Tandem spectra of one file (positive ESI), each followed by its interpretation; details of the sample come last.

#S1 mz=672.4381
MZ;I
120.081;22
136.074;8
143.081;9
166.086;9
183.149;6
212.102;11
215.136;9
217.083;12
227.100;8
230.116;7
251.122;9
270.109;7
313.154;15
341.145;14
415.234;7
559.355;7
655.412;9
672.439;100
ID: Mass differences fit NH3 to 655.412. Low-mass fragments fit 166.086 C9H12NO2+, 143.081 C6H11N2O2+, 120.081 C8H10N+. Possible markers: 120.081 (phenylalanine immonium). RT = 3.9 min

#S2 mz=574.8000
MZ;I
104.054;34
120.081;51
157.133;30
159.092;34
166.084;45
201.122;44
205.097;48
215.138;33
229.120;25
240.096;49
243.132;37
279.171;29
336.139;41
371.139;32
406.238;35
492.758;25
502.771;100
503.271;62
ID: Low-mass fragments fit 120.081 C8H10N+. Possible markers: 120.081 (phenylalanine immonium). RT = 3.9 min

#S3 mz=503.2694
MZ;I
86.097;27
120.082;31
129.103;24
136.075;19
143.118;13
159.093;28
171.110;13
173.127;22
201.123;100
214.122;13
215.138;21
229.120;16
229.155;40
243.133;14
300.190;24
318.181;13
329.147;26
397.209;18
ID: Mass differences fit C8H13NO5 to 300.190. Low-mass fragments fit 143.118 C7H15N2O+, 136.075 C8H10NO+, 86.097 C5H12N+. Possible markers: 136.075 (tyrosine immonium), 86.097 (leucine or isoleucine immonium). RT = 3.8 min

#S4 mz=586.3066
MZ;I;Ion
86.097;5;C5H12N+
110.072;6;
120.081;10;C8H10N+
129.100;6;
132.104;7;
197.129;7;
199.073;5;
201.122;17;C9H17N2O3+
212.102;6;C9H14N3O3+
215.137;9;
217.081;9;C8H13N2O5+
227.064;10;
229.117;7;C10H17N2O4+
243.137;6;C16H19O2+
243.169;100;C12H23N2O3+
244.170;12;
245.077;18;C9H13N2O6+
343.229;5;
ID: Ion formula probably C26H44N5O10+. RT = 3.9 min

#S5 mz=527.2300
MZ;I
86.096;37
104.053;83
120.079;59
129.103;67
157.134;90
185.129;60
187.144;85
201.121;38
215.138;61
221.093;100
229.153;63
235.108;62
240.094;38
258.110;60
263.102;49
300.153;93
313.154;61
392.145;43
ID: Low-mass fragments fit 86.096 C5H12N+. Possible markers: 86.096 (leucine or isoleucine immonium). RT = 3.9 min

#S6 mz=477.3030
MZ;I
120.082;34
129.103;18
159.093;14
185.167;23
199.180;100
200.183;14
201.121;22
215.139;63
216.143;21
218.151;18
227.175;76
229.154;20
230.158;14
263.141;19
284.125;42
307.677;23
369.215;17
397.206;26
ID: No annotation. RT = 3.9 min

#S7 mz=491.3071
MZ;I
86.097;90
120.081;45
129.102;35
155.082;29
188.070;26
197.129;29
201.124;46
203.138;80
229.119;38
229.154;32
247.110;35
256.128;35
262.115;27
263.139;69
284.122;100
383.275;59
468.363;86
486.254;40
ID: Low-mass fragments fit 155.082 C7H11N2O2+, 129.102 C6H13N2O+, 120.081 C8H10N+. Possible markers: 120.081 (phenylalanine immonium). RT = 3.8 min

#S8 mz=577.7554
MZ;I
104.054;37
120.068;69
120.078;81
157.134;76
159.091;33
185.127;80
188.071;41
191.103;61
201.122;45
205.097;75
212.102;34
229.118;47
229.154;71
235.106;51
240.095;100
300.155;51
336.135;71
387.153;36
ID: Low-mass fragments fit 157.134 C8H17N2O+. RT = 3.9 min

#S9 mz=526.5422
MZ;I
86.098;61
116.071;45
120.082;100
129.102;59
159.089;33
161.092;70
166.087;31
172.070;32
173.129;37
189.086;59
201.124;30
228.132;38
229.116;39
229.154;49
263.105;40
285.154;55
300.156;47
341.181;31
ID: Low-mass fragments fit 161.092 C6H13N2O3+, 129.102 C6H13N2O+. RT = 3.9 min

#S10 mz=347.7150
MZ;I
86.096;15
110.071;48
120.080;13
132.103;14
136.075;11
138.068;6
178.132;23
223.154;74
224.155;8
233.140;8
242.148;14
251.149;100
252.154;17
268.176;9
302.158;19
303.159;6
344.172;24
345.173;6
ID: Low-mass fragments fit 136.075 C8H10NO+, 120.080 C8H10N+, 110.071 C5H8N3+, 86.096 C5H12N+. Possible markers: 110.071 (histidine immonium), 86.096 (leucine or isoleucine immonium). RT = 3.8 min

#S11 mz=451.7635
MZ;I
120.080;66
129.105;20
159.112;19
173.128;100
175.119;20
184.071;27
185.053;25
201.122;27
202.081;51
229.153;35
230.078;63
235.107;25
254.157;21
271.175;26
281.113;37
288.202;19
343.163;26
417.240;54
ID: Low-mass fragments fit 173.128 C8H17N2O2+, 120.080 C8H10N+. Possible markers: 120.080 (phenylalanine immonium). RT = 3.8 min

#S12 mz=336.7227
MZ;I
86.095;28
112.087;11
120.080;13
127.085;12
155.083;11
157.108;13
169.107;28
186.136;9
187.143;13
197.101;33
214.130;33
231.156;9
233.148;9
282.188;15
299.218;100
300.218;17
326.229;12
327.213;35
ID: Low-mass fragments fit 120.080 C8H10N+, 112.087 C5H10N3+. RT = 3.9 min

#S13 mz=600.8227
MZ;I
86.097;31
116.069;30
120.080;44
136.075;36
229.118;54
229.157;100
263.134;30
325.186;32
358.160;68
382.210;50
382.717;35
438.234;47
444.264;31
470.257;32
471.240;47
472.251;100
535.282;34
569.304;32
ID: Low-mass fragments fit 136.075 C8H10NO+, 120.080 C8H10N+. Possible markers: 136.075 (tyrosine immonium), 120.080 (phenylalanine immonium). RT = 3.8 min

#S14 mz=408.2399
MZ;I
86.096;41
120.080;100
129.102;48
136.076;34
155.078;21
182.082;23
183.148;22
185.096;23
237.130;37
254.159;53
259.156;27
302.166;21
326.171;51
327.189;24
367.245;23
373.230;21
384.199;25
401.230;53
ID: Low-mass fragments fit 129.102 C6H13N2O+, 120.080 C8H10N+, 86.096 C5H12N+. Possible markers: 120.080 (phenylalanine immonium), 86.096 (leucine or isoleucine immonium). RT = 3.9 min

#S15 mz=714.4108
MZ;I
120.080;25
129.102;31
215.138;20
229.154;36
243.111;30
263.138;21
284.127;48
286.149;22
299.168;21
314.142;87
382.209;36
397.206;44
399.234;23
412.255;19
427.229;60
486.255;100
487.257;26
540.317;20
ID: Low-mass fragments fit 129.102 C6H13N2O+, 120.080 C8H10N+. Possible markers: 120.080 (phenylalanine immonium). RT = 3.8 min

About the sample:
Sample origin: Homo sapiens
MS platform: maXis
Study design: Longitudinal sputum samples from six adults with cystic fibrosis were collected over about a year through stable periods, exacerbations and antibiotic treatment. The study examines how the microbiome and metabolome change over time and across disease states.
Sample metadata: clinical group: cystic fibrosis; material: sputum; method: Bruker maXis Impact II, C18 reversed-phase LC-MS/MS; extract: ethyl acetate and methanol
Study: Longitudinal CF Sputum Samples
Keywords: Cystic Fibrosis
Repository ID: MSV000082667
